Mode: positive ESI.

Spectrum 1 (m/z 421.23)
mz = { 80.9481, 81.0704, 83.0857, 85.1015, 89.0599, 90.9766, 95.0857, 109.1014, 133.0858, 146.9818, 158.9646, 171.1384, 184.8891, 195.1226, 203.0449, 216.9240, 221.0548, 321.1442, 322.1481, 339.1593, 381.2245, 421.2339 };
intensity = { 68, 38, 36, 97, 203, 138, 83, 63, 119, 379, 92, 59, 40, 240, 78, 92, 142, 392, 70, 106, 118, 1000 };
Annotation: By mass alone: 109.1014 C8H13+, 95.0857 C7H11+, 89.0599 C4H9O2+, 85.1015 C6H13+, 83.0857 C6H11+, 81.0704 C6H9+. Often a marker: 89.0599 (polyethylene glycol unit); isomers are possible. No formula scored well. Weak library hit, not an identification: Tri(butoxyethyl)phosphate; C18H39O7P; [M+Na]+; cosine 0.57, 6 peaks. tR 11.4 min.

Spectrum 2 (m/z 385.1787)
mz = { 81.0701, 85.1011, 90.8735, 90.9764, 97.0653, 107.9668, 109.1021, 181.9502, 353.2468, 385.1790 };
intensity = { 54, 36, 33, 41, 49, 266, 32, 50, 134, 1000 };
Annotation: By mass alone: 109.1021 C8H13+, 85.1011 C6H13+, 81.0701 C6H9+. No formula scored well. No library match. tR 11.7 min.

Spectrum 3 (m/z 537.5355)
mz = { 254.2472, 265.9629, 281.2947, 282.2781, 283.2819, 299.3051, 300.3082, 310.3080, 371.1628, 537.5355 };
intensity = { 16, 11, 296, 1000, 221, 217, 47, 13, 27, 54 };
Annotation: No formula scored well. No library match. tR 11.6 min.

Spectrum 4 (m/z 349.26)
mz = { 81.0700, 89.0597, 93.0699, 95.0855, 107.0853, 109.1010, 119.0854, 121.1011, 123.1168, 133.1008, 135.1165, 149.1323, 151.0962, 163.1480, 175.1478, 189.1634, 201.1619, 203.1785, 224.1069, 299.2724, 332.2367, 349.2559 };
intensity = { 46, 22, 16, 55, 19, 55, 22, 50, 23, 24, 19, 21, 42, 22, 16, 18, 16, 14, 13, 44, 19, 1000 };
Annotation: By mass alone: 163.1480 C12H19+, 149.1323 C11H17+, 135.1165 C10H15+, 133.1008 C10H13+, 123.1168 C9H15+, 121.1011 C9H13+, 119.0854 C9H11+, 109.1010 C8H13+, 107.0853 C8H11+, 95.0855 C7H11+, 93.0699 C7H9+, 89.0597 C4H9O2+, 81.0700 C6H9+. Often a marker: 89.0597 (polyethylene glycol unit); isomers are possible. No formula scored well. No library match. tR 11.5 min.

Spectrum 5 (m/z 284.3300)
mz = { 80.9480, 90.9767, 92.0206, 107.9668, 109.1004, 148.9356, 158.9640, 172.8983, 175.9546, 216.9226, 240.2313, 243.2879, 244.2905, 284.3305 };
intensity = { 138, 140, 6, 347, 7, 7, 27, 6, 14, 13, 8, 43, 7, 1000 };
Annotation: Reads as inorganic or metal-containing ion. Estimated probability 0.80. tR 11.5 min.

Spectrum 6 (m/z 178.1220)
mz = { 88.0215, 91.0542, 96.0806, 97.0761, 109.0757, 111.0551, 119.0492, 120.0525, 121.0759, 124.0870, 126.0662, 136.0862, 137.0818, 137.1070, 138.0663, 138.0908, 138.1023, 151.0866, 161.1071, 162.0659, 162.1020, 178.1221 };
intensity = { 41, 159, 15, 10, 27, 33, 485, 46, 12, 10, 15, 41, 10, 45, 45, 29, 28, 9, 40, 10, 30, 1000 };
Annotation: By mass alone: 137.1070 C8H13N2+, 109.0757 C6H9N2+, 91.0542 C7H7+. Often a marker: 91.0542 (benzyl or tropylium); isomers are possible. No formula scored well. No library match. tR 11.7 min.

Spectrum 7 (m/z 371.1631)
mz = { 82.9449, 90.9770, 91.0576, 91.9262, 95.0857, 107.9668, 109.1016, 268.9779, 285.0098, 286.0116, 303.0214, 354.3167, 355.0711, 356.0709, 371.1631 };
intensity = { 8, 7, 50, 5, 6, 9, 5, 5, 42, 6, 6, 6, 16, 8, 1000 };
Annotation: Reads as metal adduct ion. Estimated probability 0.61. tR 11.5 min.

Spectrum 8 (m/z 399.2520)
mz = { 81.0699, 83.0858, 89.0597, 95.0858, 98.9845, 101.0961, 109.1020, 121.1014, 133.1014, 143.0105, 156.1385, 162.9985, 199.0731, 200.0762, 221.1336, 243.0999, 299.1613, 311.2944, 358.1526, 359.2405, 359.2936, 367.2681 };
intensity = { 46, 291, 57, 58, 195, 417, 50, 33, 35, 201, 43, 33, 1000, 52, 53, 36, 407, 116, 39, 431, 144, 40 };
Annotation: By mass alone: 95.0858 C7H11+, 89.0597 C4H9O2+, 83.0858 C6H11+. No formula scored well. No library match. tR 11.4 min.

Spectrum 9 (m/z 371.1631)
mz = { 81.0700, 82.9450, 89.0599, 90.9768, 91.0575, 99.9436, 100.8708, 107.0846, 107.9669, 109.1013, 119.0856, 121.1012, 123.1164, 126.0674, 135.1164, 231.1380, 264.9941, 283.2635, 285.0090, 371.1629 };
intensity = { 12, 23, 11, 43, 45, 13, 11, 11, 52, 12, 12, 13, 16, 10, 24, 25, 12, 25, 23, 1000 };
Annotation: Reads as siloxane background ion. This scan alone may not settle the call. Estimated probability 0.92. tR 11.6 min.

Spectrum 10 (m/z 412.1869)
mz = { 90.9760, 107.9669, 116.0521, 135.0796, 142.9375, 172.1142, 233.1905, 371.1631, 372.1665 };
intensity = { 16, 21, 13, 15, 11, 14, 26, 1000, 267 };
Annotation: No formula scored well. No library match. tR 11.5 min.

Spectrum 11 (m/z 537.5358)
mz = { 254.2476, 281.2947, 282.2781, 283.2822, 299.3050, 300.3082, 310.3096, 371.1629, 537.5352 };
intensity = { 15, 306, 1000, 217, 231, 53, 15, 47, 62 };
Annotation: No formula scored well. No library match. tR 11.5 min.

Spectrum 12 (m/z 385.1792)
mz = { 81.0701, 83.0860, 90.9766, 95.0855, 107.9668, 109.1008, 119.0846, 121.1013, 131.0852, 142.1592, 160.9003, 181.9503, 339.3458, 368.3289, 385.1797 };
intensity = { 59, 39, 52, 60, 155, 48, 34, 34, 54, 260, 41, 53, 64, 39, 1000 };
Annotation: By mass alone: 142.1592 C9H20N+, 131.0852 C10H11+, 121.1013 C9H13+, 109.1008 C8H13+, 95.0855 C7H11+, 83.0860 C6H11+, 81.0701 C6H9+. No formula scored well. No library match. tR 11.6 min.

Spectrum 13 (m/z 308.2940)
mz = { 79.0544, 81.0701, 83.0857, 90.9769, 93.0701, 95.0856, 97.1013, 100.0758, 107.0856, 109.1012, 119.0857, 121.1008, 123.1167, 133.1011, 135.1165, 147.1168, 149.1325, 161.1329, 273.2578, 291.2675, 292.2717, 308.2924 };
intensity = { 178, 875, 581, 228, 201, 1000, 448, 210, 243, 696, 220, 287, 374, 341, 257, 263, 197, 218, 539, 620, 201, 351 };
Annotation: By mass alone: 149.1325 C11H17+, 135.1165 C10H15+, 123.1167 C9H15+, 121.1008 C9H13+, 109.1012 C8H13+, 107.0856 C8H11+, 97.1013 C7H13+, 95.0856 C7H11+, 93.0701 C7H9+, 83.0857 C6H11+, 81.0701 C6H9+, 79.0544 C6H7+. No formula scored well. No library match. tR 11.6 min.

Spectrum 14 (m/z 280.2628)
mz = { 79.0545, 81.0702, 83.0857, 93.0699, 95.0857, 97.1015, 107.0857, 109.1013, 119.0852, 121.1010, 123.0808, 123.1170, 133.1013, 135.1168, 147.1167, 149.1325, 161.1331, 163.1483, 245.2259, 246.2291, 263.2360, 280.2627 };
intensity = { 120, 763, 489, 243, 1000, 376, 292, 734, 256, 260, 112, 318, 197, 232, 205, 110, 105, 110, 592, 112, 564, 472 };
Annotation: By mass alone: 163.1483 C12H19+, 149.1325 C11H17+, 135.1168 C10H15+, 123.1170 C9H15+, 121.1010 C9H13+, 109.1013 C8H13+, 107.0857 C8H11+, 97.1015 C7H13+, 95.0857 C7H11+, 93.0699 C7H9+, 83.0857 C6H11+, 81.0702 C6H9+, 79.0545 C6H7+. No formula scored well. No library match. tR 11.4 min.

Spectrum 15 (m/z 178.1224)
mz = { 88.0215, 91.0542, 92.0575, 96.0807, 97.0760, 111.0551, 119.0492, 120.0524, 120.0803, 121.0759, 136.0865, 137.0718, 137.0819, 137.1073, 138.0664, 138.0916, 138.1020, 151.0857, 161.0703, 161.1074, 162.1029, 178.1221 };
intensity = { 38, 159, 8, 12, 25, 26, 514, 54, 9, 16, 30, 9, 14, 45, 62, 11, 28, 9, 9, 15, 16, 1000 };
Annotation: By mass alone: 137.1073 C8H13N2+, 91.0542 C7H7+. Often a marker: 91.0542 (benzyl or tropylium); isomers are possible. No formula scored well. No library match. tR 11.5 min.

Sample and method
Source given for the study: environmental samples
Mass spectrometer: Q Exactive
Study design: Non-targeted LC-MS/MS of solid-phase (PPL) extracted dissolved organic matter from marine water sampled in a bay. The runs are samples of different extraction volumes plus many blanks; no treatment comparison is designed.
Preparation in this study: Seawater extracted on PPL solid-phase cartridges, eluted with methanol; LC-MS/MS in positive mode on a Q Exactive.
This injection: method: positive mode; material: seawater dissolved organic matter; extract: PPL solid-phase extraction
Study: Marine DOM Hawaii K-Bay Survey
